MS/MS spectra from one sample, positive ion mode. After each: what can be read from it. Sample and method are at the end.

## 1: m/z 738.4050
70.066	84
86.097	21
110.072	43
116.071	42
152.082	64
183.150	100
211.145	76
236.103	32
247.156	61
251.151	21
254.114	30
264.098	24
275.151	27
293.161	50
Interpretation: C34H56N7O11+; most likely C34H55N7O11 as [M+H]+. No structure assigned. Confidence 0.76. Elutes at 4.9 min.
Assigned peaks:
m/z 70.066 C4H8N+
m/z 86.097 C5H12N+
m/z 110.072 C5H8N3+
m/z 116.071 C5H10NO2+
m/z 152.082 C7H10N3O+
m/z 183.150 C10H19N2O+
m/z 211.145 C11H19N2O2+
m/z 236.103 C11H14N3O3+
m/z 254.114 C11H16N3O4+
m/z 264.098 C12H14N3O4+
Chance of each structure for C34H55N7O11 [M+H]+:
13% CC(C)CC(NC(=O)C1CCCN1C(=O)C(CC(C)C)NC(=O)C(Cc1cnc[nH]1)NCC(=O)C(O)C(O)C(O)CO)C(=O)N1CCCC1C(=O)O (in silico)
87% something else

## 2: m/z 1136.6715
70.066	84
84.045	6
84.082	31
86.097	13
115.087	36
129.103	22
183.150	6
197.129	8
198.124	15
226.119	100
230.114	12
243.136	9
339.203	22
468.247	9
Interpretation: By mass alone: 129.103 C6H13N2O+, 115.087 C5H11N2O+, 84.082 C5H10N+, 84.045 C4H6NO+. Possible markers: 84.082 (lysine or pipecolate immonium). No confident formula. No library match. Elutes at 4.9 min.

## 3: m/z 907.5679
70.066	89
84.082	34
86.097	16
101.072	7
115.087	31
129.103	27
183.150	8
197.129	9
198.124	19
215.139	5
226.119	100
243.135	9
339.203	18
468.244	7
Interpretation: By mass alone: 129.103 C6H13N2O+, 115.087 C5H11N2O+, 101.072 C4H9N2O+, 86.097 C5H12N+, 84.082 C5H10N+. Possible markers: 86.097 (leucine or isoleucine immonium), 84.082 (lysine or pipecolate immonium). No confident formula. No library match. Elutes at 4.9 min.

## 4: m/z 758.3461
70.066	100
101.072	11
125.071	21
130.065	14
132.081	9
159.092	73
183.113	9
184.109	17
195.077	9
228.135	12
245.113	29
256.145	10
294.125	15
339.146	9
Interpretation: Ion formula probably C34H48N9O11+. Confidence 0.75. Elutes at 5.0 min.
Assigned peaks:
m/z 70.066 C4H8N+
m/z 101.072 C4H9N2O+
m/z 125.071 C6H9N2O+
m/z 130.065 C9H8N+
m/z 132.081 C9H10N+
m/z 159.092 C10H11N2+
m/z 183.113 C9H15N2O2+
m/z 184.109 C8H14N3O2+
m/z 195.077 C9H11N2O3+
m/z 228.135 C10H18N3O3+
m/z 245.113 C8H15N5O4+•
m/z 256.145 C15H18N3O+
m/z 294.125 C17H16N3O2+

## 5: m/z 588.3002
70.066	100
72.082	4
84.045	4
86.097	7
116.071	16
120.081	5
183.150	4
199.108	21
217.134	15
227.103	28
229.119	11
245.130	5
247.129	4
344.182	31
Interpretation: Ion formula probably C24H42N7O10+. The call may need more than this one scan. Confidence 0.56. Elutes at 5.0 min.
Assigned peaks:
m/z 70.066 C4H8N+
m/z 84.045 C4H6NO+
m/z 86.097 C5H12N+
m/z 116.071 C5H10NO2+
m/z 120.081 C8H10N+
m/z 199.108 C9H15N2O3+
m/z 217.134 C13H17N2O+
m/z 227.103 C10H15N2O4+
m/z 229.119 C10H17N2O4+
m/z 245.130 C14H17N2O2+
m/z 344.182 C15H26N3O6+

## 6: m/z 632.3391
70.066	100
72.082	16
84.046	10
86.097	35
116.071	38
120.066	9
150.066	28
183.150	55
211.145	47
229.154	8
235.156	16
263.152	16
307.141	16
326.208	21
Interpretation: Ion formula probably C30H46N7O8+. The call may need more than this one scan. Confidence 0.53. Elutes at 5.0 min.
Assigned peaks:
m/z 70.066 C4H8N+
m/z 72.082 C4H10N+
m/z 84.046 C4H6NO+
m/z 86.097 C5H12N+
m/z 116.071 C5H10NO2+
m/z 120.066 C4H10NO3+
m/z 150.066 C7H8N3O+
m/z 183.150 C10H19N2O+
m/z 211.145 C11H19N2O2+
m/z 235.156 C12H19N4O+
m/z 263.152 C15H21NO3+•
m/z 307.141 C14H19N4O4+
m/z 326.208 C16H28N3O4+

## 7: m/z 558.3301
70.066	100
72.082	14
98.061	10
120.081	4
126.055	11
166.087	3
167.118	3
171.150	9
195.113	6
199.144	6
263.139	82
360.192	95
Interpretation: Likely CC(C)C(N)C(=O)NC(C(=O)N1CCCC1C(=O)N1CCCC1C(=O)NC(Cc1ccccc1)C(=O)O)C(C)C or a close isomer (C29H43N5O6, [M+H]+). Likely class: Polypeptides. Confidence 0.77. Elutes at 5.1 min.
Assigned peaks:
m/z 70.066 C4H8N+
m/z 72.082 C4H10N+
m/z 98.061 C5H8NO+
m/z 126.055 C6H8NO2+
m/z 171.150 C9H19N2O+
m/z 195.113 C10H15N2O2+
m/z 199.144 C10H19N2O2+
m/z 263.139 C14H19N2O3+
m/z 360.192 C19H26N3O4+
Chance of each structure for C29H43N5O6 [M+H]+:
77% CC(C)C(N)C(=O)NC(C(=O)N1CCCC1C(=O)N1CCCC1C(=O)NC(Cc1ccccc1)C(=O)O)C(C)C
23% something else

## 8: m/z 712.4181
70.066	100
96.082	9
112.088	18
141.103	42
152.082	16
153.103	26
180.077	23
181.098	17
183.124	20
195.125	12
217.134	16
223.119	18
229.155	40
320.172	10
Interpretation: By mass alone: 153.103 C8H13N2O+, 152.082 C7H10N3O+, 141.103 C7H13N2O+, 112.088 C5H10N3+. No confident formula. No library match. Elutes at 5.1 min.

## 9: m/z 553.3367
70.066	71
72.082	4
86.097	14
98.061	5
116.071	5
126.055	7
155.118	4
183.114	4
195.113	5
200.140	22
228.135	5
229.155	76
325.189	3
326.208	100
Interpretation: Tentatively CCC(C)C(NC(=O)C(N)CC(N)=O)C(=O)N1CCCC1C(=O)N1CCCC1C(=O)NC(CC(C)C)C(=O)O or a related isomer (C26H44N6O7, [M+H]+). Likely class: Polypeptides. This scan alone may not settle the call. Confidence 0.52. Elutes at 5.1 min.
Assigned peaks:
m/z 70.066 C4H8N+
m/z 86.097 C5H12N+
m/z 98.061 C5H8NO+
m/z 116.071 C5H10NO2+
m/z 126.055 C6H8NO2+
m/z 155.118 C8H15N2O+
m/z 195.113 C10H15N2O2+
m/z 200.140 C9H18N3O2+
m/z 228.135 C10H18N3O3+
m/z 229.155 C11H21N2O3+
m/z 326.208 C16H28N3O4+
Chance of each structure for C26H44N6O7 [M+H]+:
30% CCC(C)C(NC(=O)C(N)CC(N)=O)C(=O)N1CCCC1C(=O)N1CCCC1C(=O)NC(CC(C)C)C(=O)O
9% CCC(C)C(NC(=O)C1CCCN1C(=O)C1CCCN1C(=O)C(NC(=O)C(N)CC(N)=O)C(C)CC)C(=O)O (in silico)
61% something else

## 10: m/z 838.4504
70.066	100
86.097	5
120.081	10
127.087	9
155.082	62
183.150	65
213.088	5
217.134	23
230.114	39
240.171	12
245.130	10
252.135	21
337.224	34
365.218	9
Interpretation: Tentatively CCC(C)C(NC(=O)C1CCCN1C(=O)CNC(=O)C1CCCN1C(=O)C(Cc1ccccc1)NC(=O)C1CCCN1)C(=O)N1CCCC1C(=O)NC(CC(N)=O)C(=O)O or a related isomer (C41H59N9O10, [M+H]+). Likely class: Peptidomimetics. Confidence 0.51. Elutes at 5.2 min.
Assigned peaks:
m/z 70.066 C4H8N+
m/z 86.097 C5H12N+
m/z 120.081 C8H10N+
m/z 127.087 C6H11N2O+
m/z 155.082 C7H11N2O2+
m/z 183.150 C10H19N2O+
m/z 213.088 C9H13N2O4+
m/z 217.134 C13H17N2O+
m/z 230.114 C9H16N3O4+
m/z 240.171 C12H22N3O2+
m/z 252.135 C12H18N3O3+
Chance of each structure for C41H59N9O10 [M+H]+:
42% CCC(C)C(NC(=O)C1CCCN1C(=O)CNC(=O)C1CCCN1C(=O)C(Cc1ccccc1)NC(=O)C1CCCN1)C(=O)N1CCCC1C(=O)NC(CC(N)=O)C(=O)O
3% CC(C)CC(NC(=O)C1CCCN1C(=O)CNC(=O)C1CCCN1C(=O)C(Cc1ccccc1)NC(=O)C1CCCN1)C(=O)N1CCCC1C(=O)NC(CC(N)=O)C(=O)O (in silico)
55% something else

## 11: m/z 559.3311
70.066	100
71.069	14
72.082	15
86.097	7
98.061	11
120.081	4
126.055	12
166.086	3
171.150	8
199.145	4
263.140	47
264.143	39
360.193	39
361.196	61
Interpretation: By mass alone: 171.150 C9H19N2O+, 126.055 C6H8NO2+, 98.061 C5H8NO+, 86.097 C5H12N+. No confident formula. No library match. Elutes at 5.2 min.

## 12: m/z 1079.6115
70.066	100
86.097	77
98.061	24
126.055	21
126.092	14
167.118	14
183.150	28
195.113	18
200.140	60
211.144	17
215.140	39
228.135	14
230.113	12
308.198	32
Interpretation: Tentatively CCC(C)C(NC(=O)C(N)CC(N)=O)C(=O)N1CCCC1C(=O)N1CCCC1C(=O)NC(CC(C)C)C(=O)NC(C(=O)NC(CCC(N)=O)C(=O)NC(C(=O)N1CCCC1C(=O)NC(C(=O)O)C(C)C)C(C)O)C(C)O or a related isomer (C49H82N12O15, [M+H]+). Confidence 0.52. Elutes at 5.2 min.
Assigned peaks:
m/z 70.066 C4H8N+
m/z 86.097 C5H12N+
m/z 98.061 C5H8NO+
m/z 126.055 C6H8NO2+
m/z 126.092 C7H12NO+
m/z 167.118 C9H15N2O+
m/z 183.150 C10H19N2O+
m/z 195.113 C10H15N2O2+
m/z 200.140 C9H18N3O2+
m/z 211.144 C11H19N2O2+
m/z 215.140 C10H19N2O3+
m/z 228.135 C10H18N3O3+
m/z 308.198 C16H26N3O3+
Chance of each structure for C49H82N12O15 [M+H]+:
25% CCC(C)C(NC(=O)C(N)CC(N)=O)C(=O)N1CCCC1C(=O)N1CCCC1C(=O)NC(CC(C)C)C(=O)NC(C(=O)NC(CCC(N)=O)C(=O)NC(C(=O)N1CCCC1C(=O)NC(C(=O)O)C(C)C)C(C)O)C(C)O
75% something else

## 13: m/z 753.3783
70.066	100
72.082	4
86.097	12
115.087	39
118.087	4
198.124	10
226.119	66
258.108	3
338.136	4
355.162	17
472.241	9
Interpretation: C33H53N8O12+; most likely C33H52N8O12 as [M+H]+. No structure assigned. Likely class: Polypeptides. Confidence 0.78. Elutes at 5.3 min.
Assigned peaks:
m/z 70.066 C4H8N+
m/z 72.082 C4H10N+
m/z 86.097 C5H12N+
m/z 115.087 C5H11N2O+
m/z 198.124 C9H16N3O2+
m/z 226.119 C10H16N3O3+
Chance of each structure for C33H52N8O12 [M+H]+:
6% CC(C)CC(NC(=O)CNC(=O)C1CCC(=O)N1)C(=O)N1CCCC1C(=O)NC(CCC(N)=O)C(=O)NC(CCC(=O)O)C(=O)NC(C(=O)O)C(C)C (in silico)
4% CCC(C)C(NC(=O)CNC(=O)C1CCC(=O)N1)C(=O)N1CCCC1C(=O)NC(CCC(N)=O)C(=O)NC(CCC(=O)O)C(=O)NC(C(=O)O)C(C)C (in silico)
90% something else

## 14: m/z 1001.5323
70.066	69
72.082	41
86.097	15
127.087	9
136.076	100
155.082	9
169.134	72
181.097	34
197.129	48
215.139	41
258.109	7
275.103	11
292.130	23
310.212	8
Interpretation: Likely CC(C)CC(NC(=O)C(NC(=O)C1CCCN1C(=O)C(CCC(=O)O)NC(=O)C(CCC(N)=O)NC(=O)C(N)Cc1ccc(O)cc1)C(C)C)C(=O)NCC(=O)N1CCCC1C(=O)NC(C(=O)O)C(C)C or a close isomer (C47H72N10O14, [M+H]+). Likely class: Carboxylic acids and derivatives. Confidence 0.74. Elutes at 5.4 min.
Assigned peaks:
m/z 70.066 C4H8N+
m/z 72.082 C4H10N+
m/z 86.097 C5H12N+
m/z 127.087 C6H11N2O+
m/z 136.076 C8H10NO+
m/z 155.082 C7H11N2O2+
m/z 169.134 C9H17N2O+
m/z 181.097 C9H13N2O2+
m/z 197.129 C10H17N2O2+
m/z 215.139 C10H19N2O3+
m/z 258.109 C10H16N3O5+
m/z 275.103 C14H15N2O4+
m/z 292.130 C14H18N3O4+
Chance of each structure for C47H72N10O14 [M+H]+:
74% CC(C)CC(NC(=O)C(NC(=O)C1CCCN1C(=O)C(CCC(=O)O)NC(=O)C(CCC(N)=O)NC(=O)C(N)Cc1ccc(O)cc1)C(C)C)C(=O)NCC(=O)N1CCCC1C(=O)NC(C(=O)O)C(C)C
26% something else

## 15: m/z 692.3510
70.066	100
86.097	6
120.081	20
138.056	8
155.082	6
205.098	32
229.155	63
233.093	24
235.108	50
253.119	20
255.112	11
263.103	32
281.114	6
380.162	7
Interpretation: C33H50N5O11+; most likely C33H49N5O11 as [M+H]+. No structure assigned. Likely class: Carboxylic acids and derivatives. This scan alone may not settle the call. Confidence 0.72. Elutes at 5.4 min.
Assigned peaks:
m/z 70.066 C4H8N+
m/z 86.097 C5H12N+
m/z 120.081 C8H10N+
m/z 138.056 C7H8NO2+
m/z 155.082 C7H11N2O2+
m/z 205.098 C11H13N2O2+
m/z 229.155 C11H21N2O3+
m/z 233.093 C12H13N2O3+
m/z 235.108 C12H15N2O3+
m/z 253.119 C12H17N2O4+
m/z 255.112 C13H13N5O+•
m/z 263.103 C13H15N2O4+
m/z 281.114 C13H17N2O5+

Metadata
Instrument: Q Exactive
Preparation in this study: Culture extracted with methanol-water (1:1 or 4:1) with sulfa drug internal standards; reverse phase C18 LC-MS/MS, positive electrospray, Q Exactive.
Time: 0 h
Treatment: chemical mixture added
Extract: methanol-water 1:1
Run type: medium control
Method: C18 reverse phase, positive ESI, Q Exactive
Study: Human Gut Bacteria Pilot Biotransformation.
